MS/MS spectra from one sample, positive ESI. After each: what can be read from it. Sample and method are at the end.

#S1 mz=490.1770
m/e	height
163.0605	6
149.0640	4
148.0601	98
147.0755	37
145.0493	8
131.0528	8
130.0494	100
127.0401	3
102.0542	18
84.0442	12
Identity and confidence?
Reads as magnesium adduct ion (MgC17H30N4O11+). (p = 0.56). Elutes at 0.3 min.

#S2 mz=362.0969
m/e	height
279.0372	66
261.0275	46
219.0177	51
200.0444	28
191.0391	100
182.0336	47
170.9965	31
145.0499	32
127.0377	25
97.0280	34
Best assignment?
Mass differences fit C6H10O5 to 200.0444, C6H12O6 to 182.0336. Formula: undetermined. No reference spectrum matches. Elutes at 0.4 min.

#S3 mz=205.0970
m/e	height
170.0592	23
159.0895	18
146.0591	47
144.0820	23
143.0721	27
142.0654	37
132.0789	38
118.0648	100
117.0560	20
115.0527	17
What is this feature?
Ion C11H13N2O2+, likely [M+H]+ of C11H12N2O2; structure open. A better scan would help confirm this. (p = 0.92). Elutes at 0.9 min.
Candidates for C11H12N2O2 [M+H]+, with the chance of each: Tryptophan, NC(Cc1c[nH]c2ccccc12)C(=O)O: 0.30 | not listed: 0.70
Peak formulas, by exact mass: 118.0648 = C8H8N+ (C3H5NO2 lost) | 142.0654 = C10H8N+ (CH5NO2 lost) | 143.0721 = C10H9N+• | 146.0591 = C9H8NO+ (C2H5NO lost) | 170.0592 = C11H8NO+ (H2O + NH3 lost)

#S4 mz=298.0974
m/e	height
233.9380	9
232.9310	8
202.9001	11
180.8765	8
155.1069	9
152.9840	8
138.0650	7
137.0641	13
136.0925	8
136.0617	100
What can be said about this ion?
[M+H]+ of C11H15N5O3S; best candidate, uncertain: 5'-methylthioadenosine, CSCC1OC(n2cnc3c(N)ncnc32)C(O)C1O. A better scan would help confirm this. (p = 0.68). Elutes at 1.0 min.
Candidates for C11H15N5O3S [M+H]+, with the chance of each: 5'-methylthioadenosine, CSCC1OC(n2cnc3c(N)ncnc32)C(O)C1O: 0.68 | not listed: 0.32
Peak formulas, by exact mass: 136.0617 = C5H6N5+

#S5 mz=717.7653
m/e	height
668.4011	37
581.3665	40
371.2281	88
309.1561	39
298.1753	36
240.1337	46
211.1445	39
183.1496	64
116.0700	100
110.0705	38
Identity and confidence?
Low-mass fragments fit 116.0700 C5H10NO2+, 110.0705 C5H8N3+. Often a marker: 110.0705 (histidine immonium); isomers are possible. Formula: undetermined. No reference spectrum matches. Elutes at 3.4 min.

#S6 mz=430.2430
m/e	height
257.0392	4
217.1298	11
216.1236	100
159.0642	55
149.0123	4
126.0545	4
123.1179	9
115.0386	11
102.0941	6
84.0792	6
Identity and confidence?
Ion formula probably C21H36NO8+. A better scan would help confirm this. (p = 0.80). Elutes at 3.4 min.
Peak formulas, by exact mass: 115.0386 = C5H7O3+ | 126.0545 = C6H8NO2+ | 159.0642 = C7H11O4+ | 216.1236 = C10H18NO4+

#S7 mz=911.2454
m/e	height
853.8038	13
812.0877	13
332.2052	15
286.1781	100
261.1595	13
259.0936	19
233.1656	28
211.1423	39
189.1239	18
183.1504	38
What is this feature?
Formula: undetermined. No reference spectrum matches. Elutes at 3.7 min.

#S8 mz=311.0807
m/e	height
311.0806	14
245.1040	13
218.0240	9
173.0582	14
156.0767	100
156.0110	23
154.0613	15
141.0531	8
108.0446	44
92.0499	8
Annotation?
[M+H]+ of C12H14N4O4S, probably Sulfadimethoxine, COc1cc(NS(=O)(=O)c2ccc(N)cc2)nc(OC)n1. (p = 0.78). Elutes at 3.9 min.
Candidates for C12H14N4O4S [M+H]+, with the chance of each: Sulfadimethoxine, COc1cc(NS(=O)(=O)c2ccc(N)cc2)nc(OC)n1: 0.78 | sulphamoprine, COc1cc(OC)nc(NS(=O)(=O)c2ccc(N)cc2)n1: 0.09 | Sulfadoxine, COc1ncnc(NS(=O)(=O)c2ccc(N)cc2)c1OC: 0.05 | not listed: 0.08
Peak formulas, by exact mass: 92.0499 = C6H6N+ | 108.0446 = C6H6NO+ | 154.0613 = C6H8N3O2+ | 156.0110 = C6H6NO2S+ | 156.0767 = C6H10N3O2+ | 173.0582 = C9H7N3O+• | 218.0240 = C6H8N3O4S+ (C6H7N lost) | 245.1040 = C12H13N4O2+ (H2O2S lost) | 311.0806 = C12H15N4O4S+ (precursor)

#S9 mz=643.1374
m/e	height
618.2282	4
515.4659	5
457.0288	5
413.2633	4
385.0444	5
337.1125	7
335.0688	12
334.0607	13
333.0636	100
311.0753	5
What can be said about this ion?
Ion formula probably C24H28N8NaO8S2+. (p = 0.68). Elutes at 3.9 min.

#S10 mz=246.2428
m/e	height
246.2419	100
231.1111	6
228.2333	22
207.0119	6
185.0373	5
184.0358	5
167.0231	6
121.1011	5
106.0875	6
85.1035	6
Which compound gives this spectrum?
Composition C14H32NO2+; not identified further. A better scan would help confirm this. Elutes at 4.6 min.

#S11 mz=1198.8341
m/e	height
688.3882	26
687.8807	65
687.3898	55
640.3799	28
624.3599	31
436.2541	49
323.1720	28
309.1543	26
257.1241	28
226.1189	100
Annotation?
Formula: undetermined. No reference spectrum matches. Elutes at 5.0 min.

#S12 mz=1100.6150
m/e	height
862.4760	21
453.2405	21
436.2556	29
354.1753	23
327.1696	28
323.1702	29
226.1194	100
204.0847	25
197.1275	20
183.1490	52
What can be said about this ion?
Ion formula probably C56H82N11O12+. Another ion of the same compound would help confirm this. (p = 0.61). Elutes at 5.0 min.
Peak formulas, by exact mass: 183.1490 = C10H19N2O+ | 197.1275 = C10H17N2O2+ | 226.1194 = C10H16N3O3+ | 327.1696 = C19H23N2O3+

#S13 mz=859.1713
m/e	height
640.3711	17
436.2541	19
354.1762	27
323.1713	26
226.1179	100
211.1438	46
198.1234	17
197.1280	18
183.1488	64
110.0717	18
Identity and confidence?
Formula: undetermined. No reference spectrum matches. Elutes at 5.0 min.

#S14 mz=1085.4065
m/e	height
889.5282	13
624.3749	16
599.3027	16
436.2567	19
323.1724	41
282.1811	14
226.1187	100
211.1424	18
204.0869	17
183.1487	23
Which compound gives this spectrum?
Formula: undetermined. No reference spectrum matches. Elutes at 5.0 min.

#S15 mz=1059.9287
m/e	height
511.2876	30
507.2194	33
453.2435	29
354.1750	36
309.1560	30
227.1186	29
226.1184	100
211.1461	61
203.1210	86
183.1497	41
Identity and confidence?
Formula: undetermined. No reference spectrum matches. Elutes at 5.1 min.

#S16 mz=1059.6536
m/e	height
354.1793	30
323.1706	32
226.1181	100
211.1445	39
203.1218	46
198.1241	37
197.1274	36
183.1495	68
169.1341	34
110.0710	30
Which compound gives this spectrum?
Low-mass fragments fit 169.1341 C9H17N2O+, 110.0710 C5H8N3+. Often a marker: 110.0710 (histidine immonium); isomers are possible. Formula: undetermined. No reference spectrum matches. Elutes at 5.1 min.

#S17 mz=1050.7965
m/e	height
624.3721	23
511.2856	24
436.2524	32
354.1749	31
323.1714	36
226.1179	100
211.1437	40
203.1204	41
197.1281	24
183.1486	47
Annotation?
Formula: undetermined. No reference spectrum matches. Elutes at 5.2 min.

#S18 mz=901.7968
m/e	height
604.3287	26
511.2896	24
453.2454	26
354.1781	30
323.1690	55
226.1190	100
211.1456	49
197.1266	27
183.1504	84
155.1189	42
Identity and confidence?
Formula: undetermined. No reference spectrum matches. Elutes at 5.3 min.

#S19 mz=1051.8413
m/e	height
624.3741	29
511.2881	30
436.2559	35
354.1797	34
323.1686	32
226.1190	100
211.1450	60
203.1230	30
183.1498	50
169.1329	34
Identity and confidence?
Formula: undetermined. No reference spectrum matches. Elutes at 5.3 min.

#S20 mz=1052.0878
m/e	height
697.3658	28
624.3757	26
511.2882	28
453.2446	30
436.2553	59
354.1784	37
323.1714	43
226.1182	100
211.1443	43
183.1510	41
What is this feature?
Formula: undetermined. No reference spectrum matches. Elutes at 5.4 min.

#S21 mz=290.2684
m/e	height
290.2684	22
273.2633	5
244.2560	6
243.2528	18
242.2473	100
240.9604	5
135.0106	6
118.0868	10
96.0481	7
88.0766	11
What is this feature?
Composition C16H36NO3+; not identified further. A better scan would help confirm this. (p = 0.92). Elutes at 5.4 min.
Candidates, with the chance of each: 16-hydroxypalmitic acid, O=C(O)CCCCCCCCCCCCCCCO as [M+NH4]+: 0.06 | N,N-bis(2-hydroxyethyl)dodecan-1-amine oxide, CCCCCCCCCCCC[N+]([O-])(CCO)CCO as [M+H]+: 0.04 | hydroxyhexadecanoate, CCCCCCCCCCCCCCC(O)C(=O)O as [M+NH4]+: 0.03 | not listed: 0.87
Peak formulas, by exact mass: 88.0766 = C4H10NO+ | 118.0868 = C5H12NO2+ | 242.2473 = C15H32NO+ (CH4O2 lost) | 290.2684 = C16H36NO3+ (precursor)

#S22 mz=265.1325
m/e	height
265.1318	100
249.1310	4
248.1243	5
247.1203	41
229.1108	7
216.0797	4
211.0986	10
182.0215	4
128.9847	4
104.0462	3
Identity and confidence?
Ion formula probably C17H17N2O+. A better scan would help confirm this. Elutes at 6.1 min.

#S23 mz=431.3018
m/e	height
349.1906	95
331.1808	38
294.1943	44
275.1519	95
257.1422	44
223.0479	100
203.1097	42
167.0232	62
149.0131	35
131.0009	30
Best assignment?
Formula: undetermined. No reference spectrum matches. Elutes at 6.5 min.

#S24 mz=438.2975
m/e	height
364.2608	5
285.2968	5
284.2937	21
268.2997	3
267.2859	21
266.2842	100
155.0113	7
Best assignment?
A weak lead: LPE O-16:1, C21H44NO6P, [M+H]+. A better scan would help confirm this. (p = 0.57). Elutes at 6.7 min.
Peak formulas, by exact mass: 266.2842 = C18H36N+ | 284.2937 = C18H38NO+ | 364.2608 = C18H39NO4P+ (C3H6O2 lost)

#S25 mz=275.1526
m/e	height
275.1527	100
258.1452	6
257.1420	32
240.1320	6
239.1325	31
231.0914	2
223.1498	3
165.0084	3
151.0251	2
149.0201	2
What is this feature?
Mass differences fit H2O to 257.1420, 2 H2O to 239.1325. Formula: undetermined. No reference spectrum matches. Elutes at 6.9 min.

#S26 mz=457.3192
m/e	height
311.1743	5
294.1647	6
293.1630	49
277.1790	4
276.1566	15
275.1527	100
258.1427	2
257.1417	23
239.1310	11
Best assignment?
Candidate ion formulas, none certain: C24H46N2O4P+ (70% of fragment height). The first would be C24H45N2O4P as [M+H]+. If C24H46N2O4P+: fragment formulas: 293.1630 C12H26N2O4P+, 275.1527 C12H24N2O3P+. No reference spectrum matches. Elutes at 6.9 min.

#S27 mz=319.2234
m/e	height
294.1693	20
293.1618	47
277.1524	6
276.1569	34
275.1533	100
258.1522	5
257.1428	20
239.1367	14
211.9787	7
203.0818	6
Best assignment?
Ion formula probably C18H32NaO3+. Another ion of the same compound would help confirm this. Some main peaks are unassigned, so the spectrum may be mixed. Elutes at 7.0 min.

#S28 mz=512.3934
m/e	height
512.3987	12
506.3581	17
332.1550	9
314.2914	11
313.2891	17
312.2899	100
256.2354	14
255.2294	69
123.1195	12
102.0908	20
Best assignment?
Ion formula probably C29H54NO6+. Elutes at 7.0 min.

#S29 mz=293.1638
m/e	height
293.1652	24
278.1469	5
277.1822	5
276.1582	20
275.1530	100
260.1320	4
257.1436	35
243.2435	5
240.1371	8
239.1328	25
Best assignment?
Mass differences fit H2O to 275.1530, 2 H2O to 257.1436, 3 H2O to 239.1328. Formula: undetermined. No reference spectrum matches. Elutes at 7.0 min.

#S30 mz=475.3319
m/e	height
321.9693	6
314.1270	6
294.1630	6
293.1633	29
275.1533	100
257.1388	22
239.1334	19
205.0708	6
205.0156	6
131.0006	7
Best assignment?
Ion formula probably C31H43N2O2+. (p = 0.66). Elutes at 7.0 min.
Peak formulas, by exact mass: 275.1533 = C19H19N2+ | 293.1633 = C19H21N2O+

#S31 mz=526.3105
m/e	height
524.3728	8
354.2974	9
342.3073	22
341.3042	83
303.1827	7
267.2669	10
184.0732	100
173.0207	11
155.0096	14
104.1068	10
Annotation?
A weak lead: LPS 18:0, C24H48NO9P, [M+H]+. (p = 0.56). Elutes at 7.1 min.
Peak formulas, by exact mass: 104.1068 = C5H14NO+ | 155.0096 = C3H8O5P+ | 173.0207 = C3H10O6P+ | 184.0732 = C5H15NO4P+ | 267.2669 = C18H35O+ | 341.3042 = C21H41O3+

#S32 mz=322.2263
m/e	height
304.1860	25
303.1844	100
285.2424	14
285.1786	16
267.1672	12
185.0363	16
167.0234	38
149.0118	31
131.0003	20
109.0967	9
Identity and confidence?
Formula: undetermined. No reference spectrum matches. Elutes at 7.3 min.

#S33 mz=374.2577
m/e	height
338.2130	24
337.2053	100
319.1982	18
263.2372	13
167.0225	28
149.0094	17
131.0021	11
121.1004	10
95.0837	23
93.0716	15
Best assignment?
Low-mass fragments fit 121.1004 C9H13+. Formula: undetermined. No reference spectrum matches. Elutes at 7.6 min.

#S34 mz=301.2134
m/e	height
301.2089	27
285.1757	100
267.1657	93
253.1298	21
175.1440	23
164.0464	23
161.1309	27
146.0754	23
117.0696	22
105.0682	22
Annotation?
Ion formula probably C18H30NaO2+. A better scan would help confirm this. Some main peaks are unassigned, so the spectrum may be mixed. Elutes at 7.7 min.

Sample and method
Organism: Homo sapiens
MS platform: maXis
Run details: clinical group: healthy; extract: methanol-water (4:1); material: breast milk; method: positive ESI, C18 RP-UPLC, maXis Impact, 5 uL injection
